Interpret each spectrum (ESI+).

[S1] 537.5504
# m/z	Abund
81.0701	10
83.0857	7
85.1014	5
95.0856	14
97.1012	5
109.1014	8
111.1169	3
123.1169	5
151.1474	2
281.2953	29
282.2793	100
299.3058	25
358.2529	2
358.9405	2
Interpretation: Fragments with one fitting formula: 123.1169 C9H15+, 109.1014 C8H13+, 95.0856 C7H11+, 85.1014 C6H13+, 83.0857 C6H11+, 81.0701 C6H9+. Formula: undetermined. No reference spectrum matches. Observed at 7.2 min.

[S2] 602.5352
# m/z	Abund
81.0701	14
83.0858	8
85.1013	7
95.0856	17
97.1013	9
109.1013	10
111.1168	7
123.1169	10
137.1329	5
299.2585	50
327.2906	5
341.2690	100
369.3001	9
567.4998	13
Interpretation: Likely formula C35H68O6 ([M+NH4]+, ion C35H72NO6+). Some main peaks are unassigned, so the spectrum may be mixed. Observed at 7.2 min.

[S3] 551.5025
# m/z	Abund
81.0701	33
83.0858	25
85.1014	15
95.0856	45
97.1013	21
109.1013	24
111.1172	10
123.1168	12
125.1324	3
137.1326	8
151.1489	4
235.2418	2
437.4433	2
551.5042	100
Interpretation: Tentative composition C35H67O4+. Class: Glycerolipids. Observed at 7.3 min.
Peaks:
551.5042 C35H67O4+ precursor
235.2418 C17H31+
151.1489 C11H19+
137.1326 C10H17+
125.1324 C9H17+
123.1168 C9H15+
111.1172 C8H15+
109.1013 C8H13+
97.1013 C7H13+
95.0856 C7H11+
85.1014 C6H13+
83.0858 C6H11+
81.0701 C6H9+

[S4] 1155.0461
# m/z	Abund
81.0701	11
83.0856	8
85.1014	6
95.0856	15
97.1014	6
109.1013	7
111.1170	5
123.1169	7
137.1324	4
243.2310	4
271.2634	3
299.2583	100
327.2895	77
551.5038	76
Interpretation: Tentative composition C70H140NO10+. Observed at 7.3 min.
Peaks:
327.2895 C20H39O3+
299.2583 C18H35O3+
123.1169 C9H15+
111.1170 C8H15+
109.1013 C8H13+
97.1014 C7H13+
95.0856 C7H11+
85.1014 C6H13+
83.0856 C6H11+
81.0701 C6H9+

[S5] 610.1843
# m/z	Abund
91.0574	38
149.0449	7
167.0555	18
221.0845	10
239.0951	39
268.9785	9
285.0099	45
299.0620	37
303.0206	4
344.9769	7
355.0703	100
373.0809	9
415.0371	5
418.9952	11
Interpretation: Reads as siloxane background ion. Observed at 7.3 min.

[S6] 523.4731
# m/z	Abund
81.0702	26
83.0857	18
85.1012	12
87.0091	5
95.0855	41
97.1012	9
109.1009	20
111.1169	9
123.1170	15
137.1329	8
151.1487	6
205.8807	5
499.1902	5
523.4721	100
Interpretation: Tentative composition C33H63O4+. Observed at 7.3 min.
Peaks:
523.4721 C33H63O4+ precursor
151.1487 C11H19+
137.1329 C10H17+
123.1170 C9H15+
111.1169 C8H15+
109.1009 C8H13+
97.1012 C7H13+
95.0855 C7H11+
85.1012 C6H13+
83.0857 C6H11+
81.0702 C6H9+

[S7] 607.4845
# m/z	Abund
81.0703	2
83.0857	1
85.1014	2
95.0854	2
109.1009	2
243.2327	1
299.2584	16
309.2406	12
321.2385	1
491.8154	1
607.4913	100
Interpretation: Fragments with one fitting formula: 109.1009 C8H13+, 95.0854 C7H11+, 85.1014 C6H13+, 83.0857 C6H11+, 81.0703 C6H9+. Formula: undetermined. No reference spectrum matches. Observed at 7.3 min.

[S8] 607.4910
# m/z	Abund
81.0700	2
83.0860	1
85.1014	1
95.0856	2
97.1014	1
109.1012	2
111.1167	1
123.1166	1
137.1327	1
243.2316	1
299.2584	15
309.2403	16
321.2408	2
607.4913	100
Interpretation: Likely formula C35H68O6 ([M+Na]+, ion C35H68NaO6+). Observed at 7.4 min.
Peaks:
607.4913 C35H68NaO6+ precursor
321.2408 C18H34NaO3+
309.2403 C17H34NaO3+
299.2584 C18H35O3+
243.2316 C15H31O2+
123.1166 C9H15+
109.1012 C8H13+
97.1014 C7H13+
95.0856 C7H11+
85.1014 C6H13+
83.0860 C6H11+
81.0700 C6H9+

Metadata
Organism or sample type: Bacillus subtilis
Mass spectrometer: Q Exactive
Data set: Bacillus-Fungus interaction IV
